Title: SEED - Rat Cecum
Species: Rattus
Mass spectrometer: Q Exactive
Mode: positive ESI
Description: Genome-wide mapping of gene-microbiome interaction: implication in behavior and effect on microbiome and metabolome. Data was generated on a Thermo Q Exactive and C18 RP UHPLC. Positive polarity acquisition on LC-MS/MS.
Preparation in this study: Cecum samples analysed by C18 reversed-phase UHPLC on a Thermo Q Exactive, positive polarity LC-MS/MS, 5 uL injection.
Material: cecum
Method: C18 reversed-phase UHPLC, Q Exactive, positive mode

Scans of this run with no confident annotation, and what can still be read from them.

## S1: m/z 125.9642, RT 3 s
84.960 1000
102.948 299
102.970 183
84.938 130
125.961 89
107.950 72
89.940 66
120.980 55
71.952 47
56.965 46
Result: Reads as inorganic or metal-containing ion.

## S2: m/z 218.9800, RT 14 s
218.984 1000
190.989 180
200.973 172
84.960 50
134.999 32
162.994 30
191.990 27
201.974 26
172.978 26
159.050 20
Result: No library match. No formula scored well.

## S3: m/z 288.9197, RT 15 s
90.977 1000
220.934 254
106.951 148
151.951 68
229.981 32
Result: Reads as inorganic or metal-containing ion.

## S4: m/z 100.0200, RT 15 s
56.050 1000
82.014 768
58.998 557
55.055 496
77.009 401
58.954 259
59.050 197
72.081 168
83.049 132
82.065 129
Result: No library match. No formula scored well.

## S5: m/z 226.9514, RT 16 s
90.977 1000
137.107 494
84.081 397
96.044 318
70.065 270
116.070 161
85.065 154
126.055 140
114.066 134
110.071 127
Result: Likely salt cluster ion: C3HO4F3Na3+. This scan alone may not settle the call.

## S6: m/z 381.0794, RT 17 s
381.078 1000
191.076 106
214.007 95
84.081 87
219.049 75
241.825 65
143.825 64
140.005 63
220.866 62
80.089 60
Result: Reads as inorganic or metal-containing ion. This scan alone may not settle the call.

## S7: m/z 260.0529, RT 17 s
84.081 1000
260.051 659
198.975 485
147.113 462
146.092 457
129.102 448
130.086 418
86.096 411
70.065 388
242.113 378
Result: Ion formula probably C11H11NNaO5+. Another ion of the same compound would help confirm this.

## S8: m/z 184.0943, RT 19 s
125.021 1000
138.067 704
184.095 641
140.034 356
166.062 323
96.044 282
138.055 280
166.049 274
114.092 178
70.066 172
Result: Tentatively Carnitine, C[N+](C)(C)CC(O)CC(=O)O (C7H15NO3, [M+Na]+).

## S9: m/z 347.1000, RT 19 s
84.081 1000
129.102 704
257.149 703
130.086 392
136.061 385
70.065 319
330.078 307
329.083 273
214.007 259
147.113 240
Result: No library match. No formula scored well. Low-mass fragments fit 147.113 C6H15N2O2+, 130.086 C6H12NO2+, 129.102 C6H13N2O+, 84.081 C5H10N+, 70.065 C4H8N+.

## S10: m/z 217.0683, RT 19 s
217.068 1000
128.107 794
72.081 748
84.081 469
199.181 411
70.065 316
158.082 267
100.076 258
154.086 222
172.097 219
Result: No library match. No formula scored well. Low-mass fragments fit 70.065 C4H8N+.

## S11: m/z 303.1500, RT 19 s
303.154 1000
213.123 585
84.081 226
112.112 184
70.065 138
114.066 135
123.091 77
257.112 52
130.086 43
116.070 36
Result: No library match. No formula scored well. Low-mass fragments fit 130.086 C6H12NO2+, 123.091 C7H11N2+, 116.070 C5H10NO2+, 114.066 C4H8N3O+, 112.112 C7H14N+, 84.081 C5H10N+, 70.065 C4H8N+.

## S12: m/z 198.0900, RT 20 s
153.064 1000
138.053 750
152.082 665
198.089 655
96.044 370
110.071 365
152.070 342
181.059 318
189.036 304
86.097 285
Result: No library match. No formula scored well. Low-mass fragments fit 96.044 C5H6NO+, 86.097 C5H12N+.

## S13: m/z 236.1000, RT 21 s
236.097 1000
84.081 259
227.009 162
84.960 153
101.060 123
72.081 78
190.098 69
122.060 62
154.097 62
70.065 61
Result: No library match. No formula scored well. Low-mass fragments fit 154.097 C7H12N3O+, 122.060 C7H8NO+, 101.060 C5H9O2+, 84.081 C5H10N+, 72.081 C4H10N+, 70.065 C4H8N+.

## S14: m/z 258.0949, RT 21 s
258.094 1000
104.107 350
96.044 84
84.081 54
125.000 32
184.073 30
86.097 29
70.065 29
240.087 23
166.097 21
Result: [M+Na]+ of C9H17NO6; a weak lead is Methyl 2-acetamido-2-deoxy-glucopyranoside, COC1OC(CO)C(O)C(O)C1NC(C)=O or something close to it. Likely class: Organooxygen compounds. Another ion of the same compound would help confirm this.
Fragment ions: 70.065 C4H8N+; 84.081 C5H10N+; 86.097 C5H12N+; 96.044 C5H6NO+; 104.107 C5H14NO+; 258.094 precursor

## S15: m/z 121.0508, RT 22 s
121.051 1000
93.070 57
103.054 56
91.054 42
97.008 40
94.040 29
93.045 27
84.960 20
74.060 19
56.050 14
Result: Ion formula probably C5H5N4+. This spectrum alone may not be enough to confirm it.

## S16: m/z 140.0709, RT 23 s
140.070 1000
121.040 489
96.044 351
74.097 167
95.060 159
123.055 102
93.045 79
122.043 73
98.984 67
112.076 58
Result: Ion formula probably C7H10NO2+. This scan alone may not settle the call.

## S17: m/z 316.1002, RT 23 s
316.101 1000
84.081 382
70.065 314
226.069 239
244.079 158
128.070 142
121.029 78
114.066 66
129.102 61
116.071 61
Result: [M+Na]+ of C11H19NO8, probably N-Acetylmuramic Acid, CC(=O)NC1C(O)OC(CO)C(O)C1OC(C)C(=O)O. Likely class: Organooxygen compounds.
Candidates for C11H19NO8 [M+Na]+, with the chance of each: N-Acetylmuramic Acid, CC(=O)NC1C(O)OC(CO)C(O)C1OC(C)C(=O)O, p=0.86; something else, p=0.14
Fragment ions: 70.065 C4H8N+; 84.081 C5H10N+; 116.071 C5H10NO2+; 121.029 C7H5O2+; 128.070 C6H10NO2+; 226.069 C8H13NNaO5+; 244.079 C8H15NNaO6+; 316.101 precursor

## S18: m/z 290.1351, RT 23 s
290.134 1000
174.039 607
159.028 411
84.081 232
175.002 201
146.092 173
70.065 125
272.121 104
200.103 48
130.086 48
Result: Ion formula probably C11H20N3O6+. This scan alone may not settle the call.
Fragment ions: 70.065 C4H8N+; 84.081 C5H10N+; 130.086 C6H12NO2+; 146.092 C5H12N3O2+; 159.028 C6H7O5+; 174.039 C6H8NO5+; 200.103 C8H14N3O3+; 290.134 precursor

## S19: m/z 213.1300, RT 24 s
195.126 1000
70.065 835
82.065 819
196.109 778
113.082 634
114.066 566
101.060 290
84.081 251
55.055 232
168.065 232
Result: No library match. No formula scored well. Low-mass fragments fit 55.055 C4H7+.

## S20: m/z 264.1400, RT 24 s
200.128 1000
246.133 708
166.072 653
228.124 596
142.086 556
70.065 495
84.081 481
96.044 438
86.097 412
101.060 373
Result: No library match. No formula scored well. Low-mass fragments fit 96.044 C5H6NO+, 86.097 C5H12N+, 84.081 C5H10N+, 70.065 C4H8N+.

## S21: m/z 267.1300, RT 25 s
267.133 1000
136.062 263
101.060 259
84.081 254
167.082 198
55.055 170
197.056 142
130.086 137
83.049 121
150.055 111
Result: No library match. No formula scored well. Low-mass fragments fit 136.062 C5H6N5+, 130.086 C6H12NO2+, 101.060 C5H9O2+, 84.081 C5H10N+, 83.049 C5H7O+, 55.055 C4H7+.

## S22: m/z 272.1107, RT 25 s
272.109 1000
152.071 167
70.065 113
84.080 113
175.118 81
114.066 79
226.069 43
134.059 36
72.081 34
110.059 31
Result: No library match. No formula scored well. Losses from the precursor: C2H6O to 226.069, C6H10O5 to 110.059. Low-mass fragments fit 114.066 C4H8N3O+, 84.080 C5H10N+, 72.081 C4H10N+, 70.065 C4H8N+.

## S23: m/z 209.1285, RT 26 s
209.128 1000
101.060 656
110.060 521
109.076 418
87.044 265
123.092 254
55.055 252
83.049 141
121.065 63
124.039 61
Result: Ion formula probably C11H17N2O2+.
Fragment ions: 55.055 C4H7+; 83.049 C5H7O+; 87.044 C4H7O2+; 101.060 C5H9O2+; 109.076 C6H9N2+; 110.060 C6H8NO+; 121.065 C8H9O+; 123.092 C7H11N2+; 124.039 C6H6NO2+; 209.128 precursor

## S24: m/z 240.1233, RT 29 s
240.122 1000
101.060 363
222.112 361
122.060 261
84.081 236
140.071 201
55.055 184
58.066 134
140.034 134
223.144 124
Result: Ion formula C12H18NO4+; adduct and structure open. This scan alone may not settle the call.
Fragment ions: 55.055 C4H7+; 58.066 C3H8N+; 84.081 C5H10N+; 101.060 C5H9O2+; 122.060 C7H8NO+; 140.034 C6H6NO3+; 140.071 C7H10NO2+; 222.112 C12H16NO3+; 240.122 precursor

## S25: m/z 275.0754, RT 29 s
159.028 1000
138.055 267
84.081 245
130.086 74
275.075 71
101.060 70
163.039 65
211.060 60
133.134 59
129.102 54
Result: [M+Na]+ of C10H12N4O4, probably Deoxyinosine, O=c1[nH]cnc2c1ncn2C1CC(O)C(CO)O1. Likely class: Purine nucleosides.
Candidates for C10H12N4O4 [M+Na]+, with the chance of each: Deoxyinosine, O=c1[nH]cnc2c1ncn2C1CC(O)C(CO)O1, p=0.70; something else, p=0.30
Fragment ions: 84.081 C5H10N+; 101.060 C5H9O2+; 138.055 C7H8NO2+; 159.028 C5H4N4NaO+; 211.060 C9H8N4NaO+; 275.075 precursor

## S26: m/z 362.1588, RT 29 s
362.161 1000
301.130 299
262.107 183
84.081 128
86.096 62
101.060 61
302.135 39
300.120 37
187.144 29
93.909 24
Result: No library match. No formula scored well. Low-mass fragments fit 101.060 C5H9O2+, 86.096 C5H12N+, 84.081 C5H10N+.

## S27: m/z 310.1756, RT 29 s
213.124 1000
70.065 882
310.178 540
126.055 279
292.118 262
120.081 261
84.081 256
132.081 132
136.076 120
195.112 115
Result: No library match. Ranked ion formulas (unconfirmed): C15H24N3O4+ (76% of fragment height). Top candidate: [M+H]+ of C15H23N3O4. Under C15H24N3O4+: fragments: 213.124 C10H17N2O3+, 195.112 C10H15N2O2+, 136.076 C8H10NO+, 132.081 C9H10N+, 126.055 C6H8NO2+, 120.081 C8H10N+, 84.081 C5H10N+, 70.065 C4H8N+.

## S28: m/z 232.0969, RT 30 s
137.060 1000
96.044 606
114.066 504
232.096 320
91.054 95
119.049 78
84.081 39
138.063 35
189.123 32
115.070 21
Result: Ion formula probably C13H14NO3+.
Candidates for C13H14NO3 [M]+, with the chance of each: Oc1ccc[n+](CCc2ccc(O)c(O)c2)c1 (in silico), p=0.18; something else, p=0.82
Fragment ions: 91.054 C7H7+; 96.044 C5H6NO+; 119.049 C8H7O+; 137.060 C8H9O2+; 232.096 precursor

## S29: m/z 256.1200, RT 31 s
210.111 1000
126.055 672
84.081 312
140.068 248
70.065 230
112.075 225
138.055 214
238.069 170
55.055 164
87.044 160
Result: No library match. No formula scored well. Low-mass fragments fit 138.055 C7H8NO2+, 84.081 C5H10N+, 70.065 C4H8N+, 55.055 C4H7+.

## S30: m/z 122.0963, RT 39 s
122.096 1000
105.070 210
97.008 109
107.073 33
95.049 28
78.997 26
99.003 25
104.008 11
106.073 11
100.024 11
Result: Ion formula C8H12N+; adduct and structure open.
